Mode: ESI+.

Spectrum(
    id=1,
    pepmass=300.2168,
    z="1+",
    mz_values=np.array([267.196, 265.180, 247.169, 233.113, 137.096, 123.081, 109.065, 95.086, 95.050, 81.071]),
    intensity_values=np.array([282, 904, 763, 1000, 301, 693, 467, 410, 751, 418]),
    assignment=["", "C16H25O3+", "C16H23O2+", "", "C9H13O+", "C8H11O+", "C7H9O+", "C7H11+", "C6H7O+", "C6H9+"]
)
Likely formula C16H26O4 ([M+NH4]+, ion C16H30NO4+). Elutes at 4.0 min.

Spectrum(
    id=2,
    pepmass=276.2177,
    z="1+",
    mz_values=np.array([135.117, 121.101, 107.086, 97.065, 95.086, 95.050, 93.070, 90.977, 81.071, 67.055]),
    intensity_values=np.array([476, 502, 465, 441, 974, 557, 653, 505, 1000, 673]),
    assignment=["C10H15+", "C9H13+", "C8H11+", "C6H9O+", "C7H11+", "C6H7O+", "C7H9+", "", "C6H9+", "C5H7+"]
)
Likely formula C14H26O4 ([M+NH4]+, ion C14H30NO4+). Elutes at 4.1 min.

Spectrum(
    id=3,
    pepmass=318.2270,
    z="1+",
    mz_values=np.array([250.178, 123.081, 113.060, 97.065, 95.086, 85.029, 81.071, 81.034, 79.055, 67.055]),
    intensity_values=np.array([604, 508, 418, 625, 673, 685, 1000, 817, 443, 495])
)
Fragments with one fitting formula: 113.060 C6H9O2+, 97.065 C6H9O+, 95.086 C7H11+, 85.029 C4H5O2+, 81.071 C6H9+, 81.034 C5H5O+, 79.055 C6H7+. Tentative formulas, best first: C16H32NO5+ (86% of fragment height). Elutes at 4.1 min.

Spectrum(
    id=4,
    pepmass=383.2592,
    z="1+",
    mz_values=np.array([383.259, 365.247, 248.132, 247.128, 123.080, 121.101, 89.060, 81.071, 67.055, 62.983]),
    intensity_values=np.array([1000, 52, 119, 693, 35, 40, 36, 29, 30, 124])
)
Fragments with one fitting formula: 121.101 C9H13+, 89.060 C4H9O2+. Elutes at 4.4 min.

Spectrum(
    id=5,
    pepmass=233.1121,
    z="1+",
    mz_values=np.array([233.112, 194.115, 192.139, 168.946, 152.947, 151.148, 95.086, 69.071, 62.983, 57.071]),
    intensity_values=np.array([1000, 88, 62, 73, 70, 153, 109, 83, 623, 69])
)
Fragments with one fitting formula: 95.086 C7H11+. Elutes at 4.0 min.

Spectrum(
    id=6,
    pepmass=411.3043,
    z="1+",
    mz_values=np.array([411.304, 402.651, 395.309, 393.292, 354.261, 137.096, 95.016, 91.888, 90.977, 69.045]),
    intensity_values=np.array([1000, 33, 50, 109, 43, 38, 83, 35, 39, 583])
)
Fragments with one fitting formula: 137.096 C9H13O+, 69.045 C3H5N2+. Tentative formulas, best first: C23H43N2O2S+ (32% of fragment height). Elutes at 4.0 min.

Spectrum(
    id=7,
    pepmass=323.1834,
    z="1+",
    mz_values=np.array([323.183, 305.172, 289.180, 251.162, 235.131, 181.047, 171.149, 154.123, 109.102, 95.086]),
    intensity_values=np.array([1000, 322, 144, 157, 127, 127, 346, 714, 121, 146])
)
Fragments with one fitting formula: 171.149 C9H19N2O+, 154.123 C9H16NO+, 109.102 C8H13+, 95.086 C7H11+. Tentative formulas, best first: C14H23N6O3+ (95% of fragment height). Elutes at 3.8 min.

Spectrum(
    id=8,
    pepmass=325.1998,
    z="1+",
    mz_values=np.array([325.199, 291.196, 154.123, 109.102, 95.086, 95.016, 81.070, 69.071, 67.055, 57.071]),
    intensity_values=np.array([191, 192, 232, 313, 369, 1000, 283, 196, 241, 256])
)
Fragments with one fitting formula: 109.102 C8H13+, 95.086 C7H11+, 81.070 C6H9+, 69.071 C5H9+. Elutes at 4.5 min.

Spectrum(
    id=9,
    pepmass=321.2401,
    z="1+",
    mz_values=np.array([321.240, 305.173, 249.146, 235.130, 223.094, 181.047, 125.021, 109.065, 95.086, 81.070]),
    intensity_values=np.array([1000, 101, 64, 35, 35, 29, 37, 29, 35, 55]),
    assignment=["C18H34NaO3+ (precursor)", "", "C13H22NaO3+", "C12H20NaO3+", "", "", "C4H6NaO3+", "C7H9O+", "C7H11+", "C6H9+"]
)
Best ion formula, uncertain: C18H34NaO3+. The call may need more than this one scan. Elutes at 4.0 min.

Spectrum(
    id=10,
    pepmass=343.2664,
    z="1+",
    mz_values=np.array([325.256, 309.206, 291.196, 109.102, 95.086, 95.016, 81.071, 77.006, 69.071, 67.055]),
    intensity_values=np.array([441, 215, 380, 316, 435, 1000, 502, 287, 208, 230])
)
Losses from the precursor: H2O to 325.256. Fragments with one fitting formula: 109.102 C8H13+, 95.086 C7H11+, 81.071 C6H9+. Elutes at 4.3 min.

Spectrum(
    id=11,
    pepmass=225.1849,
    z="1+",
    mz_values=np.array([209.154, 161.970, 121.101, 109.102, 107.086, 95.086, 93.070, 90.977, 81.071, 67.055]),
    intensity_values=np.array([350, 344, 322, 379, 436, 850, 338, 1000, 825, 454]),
    assignment=["C13H21O2+", "", "C9H13+", "C8H13+", "C8H11+", "C7H11+", "C7H9+", "", "C6H9+", "C5H7+"]
)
The ion is C14H25O2+. Elutes at 3.9 min.

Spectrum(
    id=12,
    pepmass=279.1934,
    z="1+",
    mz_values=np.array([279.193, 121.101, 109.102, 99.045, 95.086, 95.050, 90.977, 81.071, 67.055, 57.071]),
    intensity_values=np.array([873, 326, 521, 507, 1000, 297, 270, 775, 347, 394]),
    assignment=["C15H28NaO3+ (precursor)", "C9H13+", "C8H13+", "C5H7O2+", "C7H11+", "C6H7O+", "", "C6H9+", "C5H7+", "C4H9+"]
)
Best ion formula, uncertain: C15H28NaO3+. Elutes at 4.2 min.

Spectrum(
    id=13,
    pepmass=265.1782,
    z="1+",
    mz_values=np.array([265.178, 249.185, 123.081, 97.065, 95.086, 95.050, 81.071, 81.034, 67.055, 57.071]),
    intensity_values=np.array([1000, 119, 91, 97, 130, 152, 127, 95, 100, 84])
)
Best ion formula, uncertain: C19H22N+. What was isolated is the M+1 isotope of that ion. Elutes at 3.9 min.

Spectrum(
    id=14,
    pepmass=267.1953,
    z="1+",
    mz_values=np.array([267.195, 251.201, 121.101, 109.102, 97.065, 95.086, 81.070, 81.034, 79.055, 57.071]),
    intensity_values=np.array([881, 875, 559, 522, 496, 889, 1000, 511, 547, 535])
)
Fragments with one fitting formula: 121.101 C9H13+, 109.102 C8H13+, 97.065 C6H9O+, 95.086 C7H11+, 81.070 C6H9+, 81.034 C5H5O+, 79.055 C6H7+. Elutes at 3.9 min.

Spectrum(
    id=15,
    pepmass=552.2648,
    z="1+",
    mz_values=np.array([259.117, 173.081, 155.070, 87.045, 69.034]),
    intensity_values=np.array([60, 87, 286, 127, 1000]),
    assignment=["", "C8H13O4+", "C8H11O3+", "C4H7O2+", "C4H5O+"]
)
[M+NH4]+ of C24H38O13, probably CC(O)CC(=O)OC(C)CC(=O)OC(C)CC(=O)OC(C)CC(=O)OC(C)CC(=O)OC(C)CC(=O)O. Class: Carboxylic acids and derivatives. Elutes at 4.1 min.
Candidates for C24H38O13 [M+NH4]+, with the chance of each: CC(O)CC(=O)OC(C)CC(=O)OC(C)CC(=O)OC(C)CC(=O)OC(C)CC(=O)OC(C)CC(=O)O (78%); not listed (22%)

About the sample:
Mass spectrometer: Q Exactive
Study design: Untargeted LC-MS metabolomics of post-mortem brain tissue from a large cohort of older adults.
Run details: run type: blank
Project: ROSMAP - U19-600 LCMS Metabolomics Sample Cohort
